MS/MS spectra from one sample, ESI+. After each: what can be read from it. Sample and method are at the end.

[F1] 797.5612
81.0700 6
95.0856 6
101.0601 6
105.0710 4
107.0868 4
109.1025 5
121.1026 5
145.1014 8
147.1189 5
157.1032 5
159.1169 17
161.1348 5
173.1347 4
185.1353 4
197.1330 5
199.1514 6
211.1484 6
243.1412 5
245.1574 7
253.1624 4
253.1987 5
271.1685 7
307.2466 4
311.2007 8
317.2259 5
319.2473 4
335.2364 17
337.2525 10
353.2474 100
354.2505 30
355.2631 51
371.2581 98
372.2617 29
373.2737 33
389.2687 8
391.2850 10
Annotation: Fragments with one fitting formula: 159.1169 C12H15+, 145.1014 C11H13+, 101.0601 C5H9O2+, 95.0856 C7H11+, 81.0700 C6H9+. No formula scored well. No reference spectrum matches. tR 4.2 min.

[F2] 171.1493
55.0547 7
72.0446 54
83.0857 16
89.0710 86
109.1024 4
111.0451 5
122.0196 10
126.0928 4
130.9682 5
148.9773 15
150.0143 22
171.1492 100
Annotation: Tentatively 3-Cyclohexyl-1,1-dimethylurea, CN(C)C(=O)NC1CCCCC1 (C9H18N2O, [M+H]+). tR 4.2 min.
Assigned peaks: 55.0547 C4H7+ | 72.0446 C3H6NO+ loss of C6H13N | 83.0857 C6H11+ loss of C3H8N2O | 89.0710 C3H9N2O+ loss of C6H10 | 171.1492 C9H19N2O+ precursor
Possible structures for C9H18N2O [M+H]+ (probability): 3-Cyclohexyl-1,1-dimethylurea, CN(C)C(=O)NC1CCCCC1 62% | something else 38%

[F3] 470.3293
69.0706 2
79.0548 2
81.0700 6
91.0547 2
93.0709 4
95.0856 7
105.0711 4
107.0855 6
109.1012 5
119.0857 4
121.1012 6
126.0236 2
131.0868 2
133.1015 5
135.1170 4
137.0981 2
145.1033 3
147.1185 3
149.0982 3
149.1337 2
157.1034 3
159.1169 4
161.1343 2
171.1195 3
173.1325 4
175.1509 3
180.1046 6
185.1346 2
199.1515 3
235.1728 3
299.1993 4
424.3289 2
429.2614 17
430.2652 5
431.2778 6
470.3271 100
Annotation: Fragments with one fitting formula: 173.1325 C13H17+, 159.1169 C12H15+, 135.1170 C10H15+, 133.1015 C10H13+, 121.1012 C9H13+, 119.0857 C9H11+, 109.1012 C8H13+, 107.0855 C8H11+, 95.0856 C7H11+, 93.0709 C7H9+, 91.0547 C7H7+, 81.0700 C6H9+, 79.0548 C6H7+, 69.0706 C5H9+. No formula scored well. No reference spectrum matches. tR 4.2 min.

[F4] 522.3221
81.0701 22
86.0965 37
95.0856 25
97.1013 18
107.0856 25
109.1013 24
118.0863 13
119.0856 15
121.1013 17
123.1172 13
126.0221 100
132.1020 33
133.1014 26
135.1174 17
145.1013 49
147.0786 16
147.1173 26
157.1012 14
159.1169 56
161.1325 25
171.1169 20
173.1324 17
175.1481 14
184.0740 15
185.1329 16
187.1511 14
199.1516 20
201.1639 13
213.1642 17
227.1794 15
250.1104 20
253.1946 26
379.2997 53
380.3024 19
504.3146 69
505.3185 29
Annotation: Fragments with one fitting formula: 173.1324 C13H17+, 171.1169 C13H15+, 161.1325 C12H17+, 159.1169 C12H15+, 157.1012 C12H13+, 147.1173 C11H15+, 145.1013 C11H13+, 135.1174 C10H15+, 133.1014 C10H13+, 123.1172 C9H15+, 121.1013 C9H13+, 119.0856 C9H11+, 118.0863 C5H12NO2+, 109.1013 C8H13+, 107.0856 C8H11+, 97.1013 C7H13+, 95.0856 C7H11+, 86.0965 C5H12N+, 81.0701 C6H9+. Ranked ion formulas (unconfirmed): C29H48NO5S+, score 0.45. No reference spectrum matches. tR 4.2 min.

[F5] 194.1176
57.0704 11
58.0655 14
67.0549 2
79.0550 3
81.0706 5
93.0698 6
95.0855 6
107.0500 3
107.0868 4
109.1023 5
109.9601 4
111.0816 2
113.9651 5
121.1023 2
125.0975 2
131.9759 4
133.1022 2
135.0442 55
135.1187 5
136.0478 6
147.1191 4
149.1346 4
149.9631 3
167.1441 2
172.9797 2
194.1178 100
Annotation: Likely formula C11H16NO2 ([M]+, ion C11H16NO2+). tR 4.2 min.
Assigned peaks: 57.0704 C4H9+ | 58.0655 C3H8N+ | 79.0550 C6H7+ | 81.0706 C6H9+ | 93.0698 C7H9+ | 95.0855 C7H11+ loss of C4H5NO2 | 107.0500 C7H7O+ loss of C4H9NO | 135.0442 C8H7O2+ loss of C3H9N | 194.1178 C11H16NO2+ precursor
Possible structures for C11H16NO2 [M]+ (probability): (4-carboxyphenyl)methyl-trimethylazanium, C[N+](C)(C)Cc1ccc(C(=O)O)cc1 46% | something else 54%

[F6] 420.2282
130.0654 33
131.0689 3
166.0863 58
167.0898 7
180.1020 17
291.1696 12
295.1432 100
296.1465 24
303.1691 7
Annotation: Tentative composition C25H30N3O3+. tR 4.2 min.
Assigned peaks: 130.0654 C9H8N+ | 166.0863 C9H12NO2+ | 180.1020 C10H14NO2+ | 291.1696 C16H23N2O3+ | 295.1432 C18H19N2O2+ | 303.1691 C17H23N2O3+

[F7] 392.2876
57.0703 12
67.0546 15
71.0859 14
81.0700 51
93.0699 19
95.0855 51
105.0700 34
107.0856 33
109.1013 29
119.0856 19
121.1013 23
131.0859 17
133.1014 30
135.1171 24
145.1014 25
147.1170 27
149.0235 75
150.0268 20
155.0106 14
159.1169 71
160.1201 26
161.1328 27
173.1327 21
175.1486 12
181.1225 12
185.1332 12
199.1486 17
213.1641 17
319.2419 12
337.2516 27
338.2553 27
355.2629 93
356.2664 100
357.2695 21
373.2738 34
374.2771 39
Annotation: Likely formula C24H38O4 ([M+H]+, ion C24H39O4+). Likely class: Steroids and steroid derivatives. The selected precursor is its M+1 isotope peak. tR 4.3 min.

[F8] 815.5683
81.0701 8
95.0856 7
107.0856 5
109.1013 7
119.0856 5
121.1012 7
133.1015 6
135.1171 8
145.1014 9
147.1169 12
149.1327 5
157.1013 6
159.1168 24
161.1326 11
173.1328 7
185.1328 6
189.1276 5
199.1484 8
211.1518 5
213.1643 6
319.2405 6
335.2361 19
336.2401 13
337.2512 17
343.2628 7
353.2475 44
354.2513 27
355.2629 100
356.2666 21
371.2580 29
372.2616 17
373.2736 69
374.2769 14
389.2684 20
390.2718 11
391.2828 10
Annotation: Fragments with one fitting formula: 173.1328 C13H17+, 161.1326 C12H17+, 159.1168 C12H15+, 157.1013 C12H13+, 149.1327 C11H17+, 147.1169 C11H15+, 145.1014 C11H13+, 135.1171 C10H15+, 133.1015 C10H13+, 121.1012 C9H13+, 119.0856 C9H11+, 109.1013 C8H13+, 107.0856 C8H11+, 95.0856 C7H11+, 81.0701 C6H9+. No formula scored well. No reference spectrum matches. tR 4.3 min.

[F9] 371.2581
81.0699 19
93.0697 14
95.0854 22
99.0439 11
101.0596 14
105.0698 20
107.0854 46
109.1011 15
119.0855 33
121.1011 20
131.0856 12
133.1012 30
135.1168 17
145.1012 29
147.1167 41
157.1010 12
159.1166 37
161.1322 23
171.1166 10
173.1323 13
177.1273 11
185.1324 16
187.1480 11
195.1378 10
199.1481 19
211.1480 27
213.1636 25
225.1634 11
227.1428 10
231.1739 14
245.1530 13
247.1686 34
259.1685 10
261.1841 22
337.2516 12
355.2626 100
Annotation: Ion formula C24H35O3+; adduct and structure open. Likely class: Steroids and steroid derivatives. tR 4.3 min.
Assigned peaks: 81.0699 C6H9+ | 93.0697 C7H9+ | 95.0854 C7H11+ | 99.0439 C5H7O2+ | 101.0596 C5H9O2+ | 105.0698 C8H9+ | 107.0854 C8H11+ | 109.1011 C8H13+ | 119.0855 C9H11+ | 121.1011 C9H13+ | 131.0856 C10H11+ | 133.1012 C10H13+ | 135.1168 C10H15+ | 145.1012 C11H13+ | 147.1167 C11H15+ | 157.1010 C12H13+ | 159.1166 C12H15+ | 161.1322 C12H17+ | 171.1166 C13H15+ | 173.1323 C13H17+ | 177.1273 C12H17O+ | 185.1324 C14H17+ | 187.1480 C14H19+ | 195.1378 C12H19O2+ | 199.1481 C15H19+ | 211.1480 C16H19+ | 213.1636 C16H21+ | 225.1634 C17H21+ | 227.1428 C16H19O+ | 231.1739 C16H23O+ | 245.1530 C16H21O2+ | 247.1686 C16H23O2+ | 259.1685 C17H23O2+ | 261.1841 C17H25O2+

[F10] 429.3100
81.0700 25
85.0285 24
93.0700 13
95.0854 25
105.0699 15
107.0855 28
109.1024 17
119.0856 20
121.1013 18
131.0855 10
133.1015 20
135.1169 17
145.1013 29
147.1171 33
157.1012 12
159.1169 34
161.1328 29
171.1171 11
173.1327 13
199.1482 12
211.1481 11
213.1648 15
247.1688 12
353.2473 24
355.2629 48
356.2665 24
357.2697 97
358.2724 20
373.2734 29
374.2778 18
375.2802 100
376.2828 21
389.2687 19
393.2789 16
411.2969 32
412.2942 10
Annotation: Neutral losses: 3 H2O to 375.2802. Fragments with one fitting formula: 173.1327 C13H17+, 171.1171 C13H15+, 161.1328 C12H17+, 159.1169 C12H15+, 157.1012 C12H13+, 147.1171 C11H15+, 145.1013 C11H13+, 135.1169 C10H15+, 133.1015 C10H13+, 131.0855 C10H11+, 121.1013 C9H13+, 119.0856 C9H11+, 107.0855 C8H11+, 105.0699 C8H9+, 95.0854 C7H11+, 93.0700 C7H9+, 85.0285 C4H5O2+, 81.0700 C6H9+. No formula scored well. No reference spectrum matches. tR 4.3 min.

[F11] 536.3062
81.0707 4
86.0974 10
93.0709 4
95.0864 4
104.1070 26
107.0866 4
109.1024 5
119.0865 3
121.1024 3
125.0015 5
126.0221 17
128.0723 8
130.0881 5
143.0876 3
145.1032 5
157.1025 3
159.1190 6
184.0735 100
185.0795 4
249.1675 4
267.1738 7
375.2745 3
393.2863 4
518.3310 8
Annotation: Fragments with one fitting formula: 104.1070 C5H14NO+, 86.0974 C5H12N+. No formula scored well. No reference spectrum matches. tR 4.3 min.

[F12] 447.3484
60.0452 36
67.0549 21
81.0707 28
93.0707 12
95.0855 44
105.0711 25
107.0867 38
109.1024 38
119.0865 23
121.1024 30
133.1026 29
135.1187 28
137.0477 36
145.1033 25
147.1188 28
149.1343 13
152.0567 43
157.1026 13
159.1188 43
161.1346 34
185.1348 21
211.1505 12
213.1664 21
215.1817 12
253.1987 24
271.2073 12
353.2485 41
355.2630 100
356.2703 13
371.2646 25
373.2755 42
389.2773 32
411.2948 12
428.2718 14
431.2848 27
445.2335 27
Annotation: Tentative composition C28H47O4+. This scan alone may not settle the call. Much of the strong signal is not assigned to this ion. tR 4.3 min.

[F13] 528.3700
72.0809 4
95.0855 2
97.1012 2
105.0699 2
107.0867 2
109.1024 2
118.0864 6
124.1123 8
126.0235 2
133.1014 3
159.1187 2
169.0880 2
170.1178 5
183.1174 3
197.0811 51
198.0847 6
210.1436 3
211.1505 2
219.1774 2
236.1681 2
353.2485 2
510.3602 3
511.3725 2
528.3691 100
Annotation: Fragments with one fitting formula: 133.1014 C10H13+, 124.1123 C8H14N+, 118.0864 C5H12NO2+, 72.0809 C4H10N+. No formula scored well. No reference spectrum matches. tR 4.4 min.

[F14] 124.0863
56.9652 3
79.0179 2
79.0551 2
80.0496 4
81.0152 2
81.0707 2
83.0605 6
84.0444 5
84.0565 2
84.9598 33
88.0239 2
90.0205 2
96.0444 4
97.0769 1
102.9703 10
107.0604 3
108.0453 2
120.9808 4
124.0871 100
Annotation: Tentative composition C6H10N3+. The call may need more than this one scan. tR 4.4 min.

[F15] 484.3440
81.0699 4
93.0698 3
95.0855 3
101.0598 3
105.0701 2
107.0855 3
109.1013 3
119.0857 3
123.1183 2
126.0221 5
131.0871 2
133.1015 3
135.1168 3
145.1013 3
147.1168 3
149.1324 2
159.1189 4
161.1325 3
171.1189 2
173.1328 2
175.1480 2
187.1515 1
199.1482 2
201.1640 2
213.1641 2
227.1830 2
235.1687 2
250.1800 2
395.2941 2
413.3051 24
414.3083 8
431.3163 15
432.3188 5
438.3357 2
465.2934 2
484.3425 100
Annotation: Fragments with one fitting formula: 173.1328 C13H17+, 161.1325 C12H17+, 149.1324 C11H17+, 147.1168 C11H15+, 145.1013 C11H13+, 135.1168 C10H15+, 133.1015 C10H13+, 119.0857 C9H11+, 109.1013 C8H13+, 107.0855 C8H11+, 105.0701 C8H9+, 95.0855 C7H11+, 93.0698 C7H9+, 81.0699 C6H9+. No formula scored well. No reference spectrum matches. tR 4.4 min.

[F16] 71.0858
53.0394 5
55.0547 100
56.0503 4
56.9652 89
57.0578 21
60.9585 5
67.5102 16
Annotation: Ion formula C5H11+; adduct and structure open. Much of the strong signal is not assigned to this ion. tR 4.5 min.

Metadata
Species: Mus musculus
MS platform: Q Exactive
Treatment: intermittent hypoxia and hypercapnia
Material: feces
Method: RPLC positive mode Q Exactive
Time: age 14 weeks
Medium: high-fat diet
Genotype: Ldlr knockout
Health: obstructive sleep apnea model
Study: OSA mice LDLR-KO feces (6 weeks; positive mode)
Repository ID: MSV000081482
